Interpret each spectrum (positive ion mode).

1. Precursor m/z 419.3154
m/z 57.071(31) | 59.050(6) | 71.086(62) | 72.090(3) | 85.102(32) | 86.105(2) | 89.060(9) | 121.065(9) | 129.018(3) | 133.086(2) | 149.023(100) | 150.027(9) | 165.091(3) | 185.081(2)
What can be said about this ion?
Fragments with one fitting formula: 121.065 C8H9O+, 89.060 C4H9O2+, 85.102 C6H13+, 71.086 C5H11+, 59.050 C3H7O+, 57.071 C4H9+. No confident formula. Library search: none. Eluted at 88.2 min.

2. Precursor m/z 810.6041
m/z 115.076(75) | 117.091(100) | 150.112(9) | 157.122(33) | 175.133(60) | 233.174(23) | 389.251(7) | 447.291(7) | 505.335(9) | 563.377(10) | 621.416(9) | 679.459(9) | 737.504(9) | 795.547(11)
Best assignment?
Fragments with one fitting formula: 117.091 C6H13O2+, 115.076 C6H11O2+. No confident formula. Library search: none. Eluted at 88.6 min.

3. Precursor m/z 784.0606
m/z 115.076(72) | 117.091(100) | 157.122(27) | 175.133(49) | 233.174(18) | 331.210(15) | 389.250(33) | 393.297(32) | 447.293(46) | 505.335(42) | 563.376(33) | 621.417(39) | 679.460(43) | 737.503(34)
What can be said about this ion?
Fragments with one fitting formula: 117.091 C6H13O2+, 115.076 C6H11O2+. No confident formula. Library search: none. Eluted at 88.8 min.

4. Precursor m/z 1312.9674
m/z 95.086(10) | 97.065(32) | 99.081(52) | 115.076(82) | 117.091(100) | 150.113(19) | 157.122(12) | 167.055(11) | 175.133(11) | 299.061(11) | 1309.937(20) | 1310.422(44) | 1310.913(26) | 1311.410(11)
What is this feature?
Fragments with one fitting formula: 117.091 C6H13O2+, 115.076 C6H11O2+, 99.081 C6H11O+, 97.065 C6H9O+, 95.086 C7H11+. No confident formula. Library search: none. Eluted at 88.2 min.

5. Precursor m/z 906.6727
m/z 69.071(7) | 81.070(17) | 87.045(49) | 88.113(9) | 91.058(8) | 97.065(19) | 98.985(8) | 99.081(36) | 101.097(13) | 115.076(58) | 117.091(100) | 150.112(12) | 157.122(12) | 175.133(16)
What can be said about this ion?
Fragments with one fitting formula: 117.091 C6H13O2+, 115.076 C6H11O2+, 101.097 C6H13O+, 99.081 C6H11O+, 97.065 C6H9O+, 88.113 C5H14N+, 87.045 C4H7O2+, 81.070 C6H9+, 69.071 C5H9+. No confident formula. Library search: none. Eluted at 88.6 min.

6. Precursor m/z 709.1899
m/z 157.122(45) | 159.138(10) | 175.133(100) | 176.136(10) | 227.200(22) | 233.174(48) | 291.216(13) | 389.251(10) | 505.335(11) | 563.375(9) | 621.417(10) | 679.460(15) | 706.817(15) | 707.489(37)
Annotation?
Fragments with one fitting formula: 159.138 C9H19O2+. No confident formula. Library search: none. Eluted at 88.7 min.

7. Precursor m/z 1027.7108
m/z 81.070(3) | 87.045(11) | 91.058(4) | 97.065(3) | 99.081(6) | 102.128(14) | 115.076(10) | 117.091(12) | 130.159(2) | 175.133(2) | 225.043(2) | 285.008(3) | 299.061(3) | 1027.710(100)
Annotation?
Fragments with one fitting formula: 130.159 C8H20N+, 117.091 C6H13O2+, 115.076 C6H11O2+, 102.128 C6H16N+, 99.081 C6H11O+, 97.065 C6H9O+, 87.045 C4H7O2+, 81.070 C6H9+. No confident formula. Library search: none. Eluted at 88.6 min.

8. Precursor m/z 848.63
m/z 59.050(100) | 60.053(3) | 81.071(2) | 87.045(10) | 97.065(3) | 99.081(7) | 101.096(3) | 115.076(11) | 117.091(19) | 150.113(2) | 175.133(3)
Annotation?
Fragments with one fitting formula: 117.091 C6H13O2+, 115.076 C6H11O2+, 99.081 C6H11O+, 87.045 C4H7O2+, 59.050 C3H7O+. No confident formula. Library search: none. Eluted at 88.2 min.

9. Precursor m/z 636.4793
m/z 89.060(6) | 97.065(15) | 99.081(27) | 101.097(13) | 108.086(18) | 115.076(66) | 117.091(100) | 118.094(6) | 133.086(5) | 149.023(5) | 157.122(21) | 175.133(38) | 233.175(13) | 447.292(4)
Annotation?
Fragments with one fitting formula: 117.091 C6H13O2+, 115.076 C6H11O2+, 101.097 C6H13O+, 99.081 C6H11O+, 97.065 C6H9O+, 89.060 C4H9O2+. No confident formula. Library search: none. Eluted at 88.6 min.

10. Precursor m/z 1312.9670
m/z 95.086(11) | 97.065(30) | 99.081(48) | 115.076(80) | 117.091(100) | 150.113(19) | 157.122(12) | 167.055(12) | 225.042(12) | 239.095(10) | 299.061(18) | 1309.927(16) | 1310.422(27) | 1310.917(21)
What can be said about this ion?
Fragments with one fitting formula: 117.091 C6H13O2+, 115.076 C6H11O2+, 99.081 C6H11O+, 97.065 C6H9O+, 95.086 C7H11+. No confident formula. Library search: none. Eluted at 88.6 min.

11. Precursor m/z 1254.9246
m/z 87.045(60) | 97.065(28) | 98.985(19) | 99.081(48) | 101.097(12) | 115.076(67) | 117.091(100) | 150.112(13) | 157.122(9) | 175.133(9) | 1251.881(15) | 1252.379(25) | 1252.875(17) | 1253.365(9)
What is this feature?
Fragments with one fitting formula: 117.091 C6H13O2+, 115.076 C6H11O2+, 101.097 C6H13O+, 99.081 C6H11O+, 97.065 C6H9O+, 87.045 C4H7O2+. No confident formula. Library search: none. Eluted at 88.6 min.

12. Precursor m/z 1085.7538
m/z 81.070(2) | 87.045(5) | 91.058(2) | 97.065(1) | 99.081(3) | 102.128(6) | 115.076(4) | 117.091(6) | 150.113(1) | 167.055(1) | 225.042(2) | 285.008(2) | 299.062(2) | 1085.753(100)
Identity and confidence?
Fragments with one fitting formula: 117.091 C6H13O2+, 115.076 C6H11O2+, 102.128 C6H16N+, 99.081 C6H11O+, 97.065 C6H9O+, 87.045 C4H7O2+, 81.070 C6H9+. No confident formula. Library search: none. Eluted at 88.6 min.

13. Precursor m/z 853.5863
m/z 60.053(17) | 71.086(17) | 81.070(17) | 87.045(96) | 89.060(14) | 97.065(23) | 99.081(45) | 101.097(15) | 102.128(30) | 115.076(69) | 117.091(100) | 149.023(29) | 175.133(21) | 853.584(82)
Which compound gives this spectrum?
Fragments with one fitting formula: 117.091 C6H13O2+, 115.076 C6H11O2+, 102.128 C6H16N+, 101.097 C6H13O+, 99.081 C6H11O+, 97.065 C6H9O+, 89.060 C4H9O2+, 87.045 C4H7O2+, 81.070 C6H9+, 71.086 C5H11+. No confident formula. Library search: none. Eluted at 88.6 min.

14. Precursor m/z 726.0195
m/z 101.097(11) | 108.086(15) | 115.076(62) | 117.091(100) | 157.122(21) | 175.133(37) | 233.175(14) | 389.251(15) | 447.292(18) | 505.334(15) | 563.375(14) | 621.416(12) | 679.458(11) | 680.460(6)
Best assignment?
Fragments with one fitting formula: 117.091 C6H13O2+, 115.076 C6H11O2+, 101.097 C6H13O+. No confident formula. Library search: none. Eluted at 88.5 min.

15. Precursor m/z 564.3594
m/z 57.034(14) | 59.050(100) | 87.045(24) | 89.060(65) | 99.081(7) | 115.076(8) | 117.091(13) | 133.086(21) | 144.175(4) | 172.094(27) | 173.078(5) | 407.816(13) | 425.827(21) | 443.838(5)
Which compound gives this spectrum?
Fragments with one fitting formula: 117.091 C6H13O2+, 115.076 C6H11O2+, 99.081 C6H11O+, 89.060 C4H9O2+, 87.045 C4H7O2+, 59.050 C3H7O+, 57.034 C3H5O+. No confident formula. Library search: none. Eluted at 88.6 min.

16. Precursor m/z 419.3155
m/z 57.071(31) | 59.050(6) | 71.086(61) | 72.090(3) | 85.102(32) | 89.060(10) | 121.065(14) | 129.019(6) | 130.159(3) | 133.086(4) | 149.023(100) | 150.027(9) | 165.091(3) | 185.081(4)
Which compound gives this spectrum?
Fragments with one fitting formula: 121.065 C8H9O+, 89.060 C4H9O2+, 85.102 C6H13+, 71.086 C5H11+, 59.050 C3H7O+. No confident formula. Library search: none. Eluted at 88.6 min.

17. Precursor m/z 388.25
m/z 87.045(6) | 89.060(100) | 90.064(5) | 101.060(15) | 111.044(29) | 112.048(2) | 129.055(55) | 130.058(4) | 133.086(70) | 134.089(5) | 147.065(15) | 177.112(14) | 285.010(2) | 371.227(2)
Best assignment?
Fragments with one fitting formula: 111.044 C6H7O2+, 101.060 C5H9O2+, 89.060 C4H9O2+, 87.045 C4H7O2+. No confident formula. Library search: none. Eluted at 88.8 min.

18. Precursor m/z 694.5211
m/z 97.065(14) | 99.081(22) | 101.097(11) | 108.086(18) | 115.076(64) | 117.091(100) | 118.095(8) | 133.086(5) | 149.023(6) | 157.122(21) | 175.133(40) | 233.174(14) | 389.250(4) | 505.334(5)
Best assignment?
Fragments with one fitting formula: 117.091 C6H13O2+, 115.076 C6H11O2+, 101.097 C6H13O+, 99.081 C6H11O+, 97.065 C6H9O+. No confident formula. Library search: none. Eluted at 88.1 min.

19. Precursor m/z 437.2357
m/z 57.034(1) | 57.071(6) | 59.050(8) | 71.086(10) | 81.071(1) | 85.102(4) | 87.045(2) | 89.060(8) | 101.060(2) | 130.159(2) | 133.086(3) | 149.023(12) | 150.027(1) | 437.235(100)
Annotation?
Fragments with one fitting formula: 130.159 C8H20N+, 101.060 C5H9O2+, 89.060 C4H9O2+, 87.045 C4H7O2+, 85.102 C6H13+, 81.071 C6H9+, 71.086 C5H11+, 59.050 C3H7O+, 57.071 C4H9+. No confident formula. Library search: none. Eluted at 88.4 min.

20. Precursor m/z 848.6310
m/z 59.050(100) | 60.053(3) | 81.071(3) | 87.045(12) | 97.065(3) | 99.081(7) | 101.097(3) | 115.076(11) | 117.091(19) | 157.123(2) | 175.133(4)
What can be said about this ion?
Fragments with one fitting formula: 117.091 C6H13O2+, 115.076 C6H11O2+, 99.081 C6H11O+, 87.045 C4H7O2+, 59.050 C3H7O+. No confident formula. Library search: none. Eluted at 88.8 min.

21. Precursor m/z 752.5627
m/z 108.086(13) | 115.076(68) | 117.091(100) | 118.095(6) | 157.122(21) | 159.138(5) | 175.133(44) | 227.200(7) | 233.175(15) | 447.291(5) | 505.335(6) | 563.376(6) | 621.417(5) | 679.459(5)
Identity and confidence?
Fragments with one fitting formula: 117.091 C6H13O2+, 115.076 C6H11O2+. No confident formula. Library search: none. Eluted at 88.7 min.

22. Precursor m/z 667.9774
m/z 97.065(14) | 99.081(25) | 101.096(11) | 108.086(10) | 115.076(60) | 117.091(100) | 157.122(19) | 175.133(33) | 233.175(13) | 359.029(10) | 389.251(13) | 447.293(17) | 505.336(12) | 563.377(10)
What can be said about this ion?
Fragments with one fitting formula: 117.091 C6H13O2+, 115.076 C6H11O2+, 101.096 C6H13O+, 99.081 C6H11O+, 97.065 C6H9O+. No confident formula. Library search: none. Eluted at 88.5 min.

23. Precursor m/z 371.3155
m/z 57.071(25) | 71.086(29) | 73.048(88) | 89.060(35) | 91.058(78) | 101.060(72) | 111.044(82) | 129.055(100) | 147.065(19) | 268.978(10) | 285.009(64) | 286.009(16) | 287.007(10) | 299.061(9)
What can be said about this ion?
Fragments with one fitting formula: 111.044 C6H7O2+, 101.060 C5H9O2+, 89.060 C4H9O2+, 71.086 C5H11+, 57.071 C4H9+. No confident formula. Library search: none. Eluted at 88.1 min.

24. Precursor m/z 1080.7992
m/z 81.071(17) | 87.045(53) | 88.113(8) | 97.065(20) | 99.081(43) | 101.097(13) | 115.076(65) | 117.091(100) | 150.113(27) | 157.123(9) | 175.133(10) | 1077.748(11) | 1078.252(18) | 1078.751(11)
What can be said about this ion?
Fragments with one fitting formula: 157.123 C9H17O2+, 117.091 C6H13O2+, 115.076 C6H11O2+, 101.097 C6H13O+, 99.081 C6H11O+, 97.065 C6H9O+, 88.113 C5H14N+, 87.045 C4H7O2+, 81.071 C6H9+. No confident formula. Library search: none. Eluted at 88.7 min.

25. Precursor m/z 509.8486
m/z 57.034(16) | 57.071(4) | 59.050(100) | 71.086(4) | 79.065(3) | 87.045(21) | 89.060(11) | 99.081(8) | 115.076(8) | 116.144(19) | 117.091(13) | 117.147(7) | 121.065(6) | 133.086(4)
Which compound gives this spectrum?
Fragments with one fitting formula: 121.065 C8H9O+, 117.091 C6H13O2+, 116.144 C7H18N+, 115.076 C6H11O2+, 99.081 C6H11O+, 89.060 C4H9O2+, 87.045 C4H7O2+, 59.050 C3H7O+. No confident formula. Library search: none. Eluted at 88.6 min.

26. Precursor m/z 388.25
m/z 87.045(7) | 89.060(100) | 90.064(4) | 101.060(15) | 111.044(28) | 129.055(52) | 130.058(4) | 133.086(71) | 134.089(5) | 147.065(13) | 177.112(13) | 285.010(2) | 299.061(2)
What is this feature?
Fragments with one fitting formula: 129.055 C6H9O3+, 111.044 C6H7O2+, 101.060 C5H9O2+, 89.060 C4H9O2+, 87.045 C4H7O2+. No confident formula. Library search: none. Eluted at 88.2 min.

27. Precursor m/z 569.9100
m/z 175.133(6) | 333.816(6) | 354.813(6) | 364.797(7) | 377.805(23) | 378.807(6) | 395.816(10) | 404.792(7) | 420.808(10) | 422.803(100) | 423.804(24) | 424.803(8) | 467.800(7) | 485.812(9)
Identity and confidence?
Reads as inorganic or metal-containing ion. Confidence 0.80. Eluted at 88.6 min.

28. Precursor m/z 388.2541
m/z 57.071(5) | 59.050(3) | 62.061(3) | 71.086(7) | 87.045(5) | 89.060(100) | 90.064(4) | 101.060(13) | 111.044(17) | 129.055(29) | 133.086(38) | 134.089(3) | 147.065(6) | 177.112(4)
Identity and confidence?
Fragments with one fitting formula: 129.055 C6H9O3+, 111.044 C6H7O2+, 101.060 C5H9O2+, 89.060 C4H9O2+, 87.045 C4H7O2+, 71.086 C5H11+, 57.071 C4H9+. No confident formula. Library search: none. Eluted at 88.6 min.

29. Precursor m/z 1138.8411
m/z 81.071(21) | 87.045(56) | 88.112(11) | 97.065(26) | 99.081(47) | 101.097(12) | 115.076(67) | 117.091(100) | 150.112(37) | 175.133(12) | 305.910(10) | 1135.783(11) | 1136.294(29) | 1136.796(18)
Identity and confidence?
Fragments with one fitting formula: 117.091 C6H13O2+, 115.076 C6H11O2+, 101.097 C6H13O+, 99.081 C6H11O+, 97.065 C6H9O+, 88.112 C5H14N+, 87.045 C4H7O2+, 81.071 C6H9+. No confident formula. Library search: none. Eluted at 88.6 min.

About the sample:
Source: Theonella swinhoei
MS platform: Q Exactive
Study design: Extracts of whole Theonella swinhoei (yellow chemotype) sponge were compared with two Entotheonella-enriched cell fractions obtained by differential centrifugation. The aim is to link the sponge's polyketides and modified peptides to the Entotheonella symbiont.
Strain: yellow chemotype
Material: whole sponge
Project: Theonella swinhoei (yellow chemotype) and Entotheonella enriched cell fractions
